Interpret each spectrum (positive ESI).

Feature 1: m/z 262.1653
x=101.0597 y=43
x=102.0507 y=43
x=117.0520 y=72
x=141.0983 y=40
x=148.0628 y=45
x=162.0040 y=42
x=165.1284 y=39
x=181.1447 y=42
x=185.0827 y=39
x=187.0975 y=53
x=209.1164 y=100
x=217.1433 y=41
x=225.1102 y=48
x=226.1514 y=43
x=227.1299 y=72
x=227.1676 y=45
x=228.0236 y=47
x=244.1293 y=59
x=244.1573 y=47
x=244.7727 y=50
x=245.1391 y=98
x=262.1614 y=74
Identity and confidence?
Ion formula probably C12H24NO5+. This scan alone may not settle the call. Some main peaks are unassigned, so the spectrum may be mixed. Elutes at 135 s.

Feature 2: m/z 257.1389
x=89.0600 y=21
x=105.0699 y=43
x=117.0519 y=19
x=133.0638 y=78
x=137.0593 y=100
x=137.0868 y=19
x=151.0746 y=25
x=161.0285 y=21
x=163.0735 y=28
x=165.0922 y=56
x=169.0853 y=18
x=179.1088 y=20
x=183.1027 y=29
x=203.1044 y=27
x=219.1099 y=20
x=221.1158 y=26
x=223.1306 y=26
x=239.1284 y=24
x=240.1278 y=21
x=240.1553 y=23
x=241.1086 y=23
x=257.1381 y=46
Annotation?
Ion formula probably C13H21O5+. Elutes at 142 s.

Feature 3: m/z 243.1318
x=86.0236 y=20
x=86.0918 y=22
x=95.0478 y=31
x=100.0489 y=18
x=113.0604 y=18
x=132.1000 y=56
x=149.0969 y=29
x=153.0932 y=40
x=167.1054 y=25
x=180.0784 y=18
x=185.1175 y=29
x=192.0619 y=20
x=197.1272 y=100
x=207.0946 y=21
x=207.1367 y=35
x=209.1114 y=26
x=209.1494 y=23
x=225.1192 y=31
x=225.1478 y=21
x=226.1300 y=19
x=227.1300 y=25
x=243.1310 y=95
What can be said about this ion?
No annotation. Elutes at 143 s.

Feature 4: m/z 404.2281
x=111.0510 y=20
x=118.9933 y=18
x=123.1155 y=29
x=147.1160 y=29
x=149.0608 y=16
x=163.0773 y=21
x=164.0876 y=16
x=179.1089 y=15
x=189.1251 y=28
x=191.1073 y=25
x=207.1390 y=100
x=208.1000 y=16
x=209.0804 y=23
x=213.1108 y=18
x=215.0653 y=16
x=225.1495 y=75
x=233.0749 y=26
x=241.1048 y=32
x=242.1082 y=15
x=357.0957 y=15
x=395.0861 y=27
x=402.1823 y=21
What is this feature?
Likely formula C19H30O8 ([M+NH4]+, ion C19H34NO8+). Elutes at 145 s.

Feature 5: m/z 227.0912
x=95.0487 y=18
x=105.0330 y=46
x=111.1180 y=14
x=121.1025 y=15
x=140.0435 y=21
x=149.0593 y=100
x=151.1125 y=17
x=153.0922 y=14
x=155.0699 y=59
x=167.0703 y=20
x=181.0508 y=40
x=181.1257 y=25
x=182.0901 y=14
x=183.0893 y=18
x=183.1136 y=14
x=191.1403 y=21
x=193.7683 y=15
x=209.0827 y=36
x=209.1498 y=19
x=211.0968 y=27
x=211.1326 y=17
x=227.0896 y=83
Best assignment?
Neutral losses: C2H4O2 to 167.0703, C5H8O4 to 95.0487. Formula candidates: C11H15O5+, score 0.90. If right, neutral C11H14O5, [M+H]+. Assuming C11H15O5+: fragment formulas: 167.0703 C9H11O3+, 155.0699 C8H11O3+, 149.0593 C9H9O2+, 105.0330 C7H5O+, 95.0487 C6H7O+. Elutes at 147 s.

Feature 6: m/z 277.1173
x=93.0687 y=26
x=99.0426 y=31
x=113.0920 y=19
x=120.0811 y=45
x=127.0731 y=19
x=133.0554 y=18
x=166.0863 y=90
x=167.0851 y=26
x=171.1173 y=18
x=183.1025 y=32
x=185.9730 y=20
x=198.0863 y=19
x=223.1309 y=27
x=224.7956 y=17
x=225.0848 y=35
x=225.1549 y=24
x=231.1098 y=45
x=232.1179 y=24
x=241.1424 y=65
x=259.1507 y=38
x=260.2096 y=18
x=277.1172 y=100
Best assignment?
Ion formula probably C14H17N2O4+. This scan alone may not settle the call. Elutes at 156 s.

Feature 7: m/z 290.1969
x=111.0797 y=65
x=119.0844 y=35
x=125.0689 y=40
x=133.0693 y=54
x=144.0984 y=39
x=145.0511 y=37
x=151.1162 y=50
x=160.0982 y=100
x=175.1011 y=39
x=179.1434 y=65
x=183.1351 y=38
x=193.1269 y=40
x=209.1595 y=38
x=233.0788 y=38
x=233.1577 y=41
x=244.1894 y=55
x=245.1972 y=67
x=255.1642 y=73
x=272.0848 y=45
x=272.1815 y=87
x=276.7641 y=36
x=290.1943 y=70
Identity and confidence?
Ion formula probably C14H28NO5+. Some main peaks are unassigned, so the spectrum may be mixed. Elutes at 167 s.

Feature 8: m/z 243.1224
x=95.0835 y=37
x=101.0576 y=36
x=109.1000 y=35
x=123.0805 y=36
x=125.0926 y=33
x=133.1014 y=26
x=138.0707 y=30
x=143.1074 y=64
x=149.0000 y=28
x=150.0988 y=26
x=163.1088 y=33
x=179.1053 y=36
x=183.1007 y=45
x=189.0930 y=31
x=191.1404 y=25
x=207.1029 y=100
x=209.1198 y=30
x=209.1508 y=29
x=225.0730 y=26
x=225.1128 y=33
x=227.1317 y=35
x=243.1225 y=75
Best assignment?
Ion formula probably C12H19O5+. Some main peaks are unassigned, so the spectrum may be mixed. Elutes at 170 s.

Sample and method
Organism or sample type: Homo sapiens
Mass spectrometer: maXis
Preparation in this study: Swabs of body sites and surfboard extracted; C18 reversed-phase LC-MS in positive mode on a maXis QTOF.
Sample metadata: method: C18 reversed phase, positive mode, maXis; material: skin swab: Ear
Title: Surferbiome Ireland
Accession: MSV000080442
